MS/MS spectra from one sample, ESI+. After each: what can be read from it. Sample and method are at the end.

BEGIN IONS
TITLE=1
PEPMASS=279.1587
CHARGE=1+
149.023 999 C8H5O3+
END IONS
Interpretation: C16H23O4+; most likely C16H22O4 as [M+H]+. No structure assigned. Likely class: Benzene and substituted derivatives. Retention time: 14.6 min.
Ranked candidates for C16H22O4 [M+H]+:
  27% Dibutyl phthalate, CCCCOC(=O)c1ccccc1C(=O)OCCCC
  7% Diisobutyl phthalate, CC(C)COC(=O)c1ccccc1C(=O)OCC(C)C
  6% Octyl hydrogen phthalate, CCCCCCCCOC(=O)c1ccccc1C(=O)O
  60% not listed

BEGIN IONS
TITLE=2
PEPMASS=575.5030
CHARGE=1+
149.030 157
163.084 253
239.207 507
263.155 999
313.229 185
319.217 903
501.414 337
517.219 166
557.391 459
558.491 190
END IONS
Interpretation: The ion is C37H67O4+. A better scan would help confirm this. Some main peaks are unassigned, so the spectrum may be mixed. Retention time: 15.5 min.

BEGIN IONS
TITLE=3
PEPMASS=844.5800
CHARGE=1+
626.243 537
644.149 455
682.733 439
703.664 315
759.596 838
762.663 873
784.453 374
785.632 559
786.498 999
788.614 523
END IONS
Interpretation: Best ion formula, uncertain: C49H83NO8P+. A better scan would help confirm this. Some main peaks are unassigned, so the spectrum may be mixed. Retention time: 14.4 min.

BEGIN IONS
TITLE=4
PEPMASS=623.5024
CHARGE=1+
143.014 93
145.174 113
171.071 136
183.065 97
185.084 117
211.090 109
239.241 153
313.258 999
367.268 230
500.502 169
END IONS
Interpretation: The ion is C41H67O4+. A better scan would help confirm this. Some main peaks are unassigned, so the spectrum may be mixed. Retention time: 14.7 min.

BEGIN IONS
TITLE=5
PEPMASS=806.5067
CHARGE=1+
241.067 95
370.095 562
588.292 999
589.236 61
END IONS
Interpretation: Best ion formula, uncertain: C48H69N3NaO6+. A better scan would help confirm this. Retention time: 14.4 min.

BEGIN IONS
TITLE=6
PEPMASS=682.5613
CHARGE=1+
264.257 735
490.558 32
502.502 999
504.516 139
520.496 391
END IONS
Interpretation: The ion is C40H76NO7+. A better scan would help confirm this. Retention time: 14.3 min.

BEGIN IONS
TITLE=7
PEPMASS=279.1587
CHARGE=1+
149.023 999 C8H5O3+
END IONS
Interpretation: C16H23O4+; most likely C16H22O4 as [M+H]+. No structure assigned. Likely class: Benzene and substituted derivatives. Retention time: 15.1 min.
Ranked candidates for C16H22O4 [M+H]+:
  27% Dibutyl phthalate, CCCCOC(=O)c1ccccc1C(=O)OCCCC
  7% Diisobutyl phthalate, CC(C)COC(=O)c1ccccc1C(=O)OCC(C)C
  6% Octyl hydrogen phthalate, CCCCCCCCOC(=O)c1ccccc1C(=O)O
  60% not listed

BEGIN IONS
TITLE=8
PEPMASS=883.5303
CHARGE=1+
283.019 943
601.546 426
623.552 999 C39H76O3P+
641.540 84
END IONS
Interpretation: Likely the lipid PI 38:6 (C47H79O13P, [M+H]+). A better scan would help confirm this. Retention time: 15.5 min.

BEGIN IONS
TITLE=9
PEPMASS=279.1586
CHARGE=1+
149.023 999 C8H5O3+
END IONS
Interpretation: C16H23O4+; most likely C16H22O4 as [M+H]+. No structure assigned. Likely class: Benzene and substituted derivatives. Retention time: 15.7 min.
Ranked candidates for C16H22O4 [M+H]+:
  27% Dibutyl phthalate, CCCCOC(=O)c1ccccc1C(=O)OCCCC
  7% Diisobutyl phthalate, CC(C)COC(=O)c1ccccc1C(=O)OCC(C)C
  6% Octyl hydrogen phthalate, CCCCCCCCOC(=O)c1ccccc1C(=O)O
  60% not listed

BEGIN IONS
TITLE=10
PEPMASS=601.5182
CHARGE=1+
95.085 471 C7H11+
97.101 147 C7H13+
109.101 317 C8H13+
121.101 271 C9H13+
123.117 182 C9H15+
135.117 266 C10H15+
149.133 149 C11H17+
263.237 178 C18H31O+
265.253 186 C18H33O+
601.519 999 C39H69O4+ (precursor)
END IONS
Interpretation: C39H69O4+; most likely C39H70O5 as [M+H-H2O]+. No structure assigned. Retention time: 15.6 min.

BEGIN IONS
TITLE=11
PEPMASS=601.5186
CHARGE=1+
95.085 434 C7H11+
97.101 146 C7H13+
109.101 302 C8H13+
121.101 252 C9H13+
123.117 178 C9H15+
135.117 241 C10H15+
149.133 150 C11H17+
263.237 163 C18H31O+
265.253 198 C18H33O+
601.519 999 C39H69O4+ (precursor)
END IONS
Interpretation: C39H69O4+; most likely C39H70O5 as [M+H-H2O]+. No structure assigned. Retention time: 15.5 min.

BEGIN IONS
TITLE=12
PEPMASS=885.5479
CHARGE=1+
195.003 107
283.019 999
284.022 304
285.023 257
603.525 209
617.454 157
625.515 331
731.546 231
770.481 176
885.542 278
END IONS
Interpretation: Best ion formula, uncertain: C47H82O13P+. Retention time: 15.4 min.

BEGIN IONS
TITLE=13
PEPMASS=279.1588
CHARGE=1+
149.023 999 C8H5O3+
END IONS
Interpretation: C16H23O4+; most likely C16H22O4 as [M+H]+. No structure assigned. Likely class: Benzene and substituted derivatives. Retention time: 15.0 min.
Ranked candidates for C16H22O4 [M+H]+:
  29% Diisobutyl phthalate, CC(C)COC(=O)c1ccccc1C(=O)OCC(C)C
  8% Dibutyl phthalate, CCCCOC(=O)c1ccccc1C(=O)OCCCC
  6% Octyl hydrogen phthalate, CCCCCCCCOC(=O)c1ccccc1C(=O)O
  57% not listed

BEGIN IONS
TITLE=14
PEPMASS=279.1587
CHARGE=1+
149.023 999 C8H5O3+
262.179 40
END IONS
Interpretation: C16H23O4+; most likely C16H22O4 as [M+H]+. No structure assigned. Retention time: 15.5 min.
Ranked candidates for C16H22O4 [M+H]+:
  27% Dibutyl phthalate, CCCCOC(=O)c1ccccc1C(=O)OCCCC
  7% Diisobutyl phthalate, CC(C)COC(=O)c1ccccc1C(=O)OCC(C)C
  6% Octyl hydrogen phthalate, CCCCCCCCOC(=O)c1ccccc1C(=O)O
  60% not listed

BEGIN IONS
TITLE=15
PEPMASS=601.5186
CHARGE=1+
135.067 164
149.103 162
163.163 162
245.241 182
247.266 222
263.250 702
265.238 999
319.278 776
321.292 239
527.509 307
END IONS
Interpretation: Best ion formula, uncertain: C39H69O4+. A better scan would help confirm this. Some main peaks are unassigned, so the spectrum may be mixed. Retention time: 15.5 min.

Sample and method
Organism or sample type: Homo sapiens
Acquired on: LTQ Velos ETD
Clinical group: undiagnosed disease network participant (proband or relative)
Material: blood plasma
Method: LC-MS/MS lipidomics positive mode
Dataset: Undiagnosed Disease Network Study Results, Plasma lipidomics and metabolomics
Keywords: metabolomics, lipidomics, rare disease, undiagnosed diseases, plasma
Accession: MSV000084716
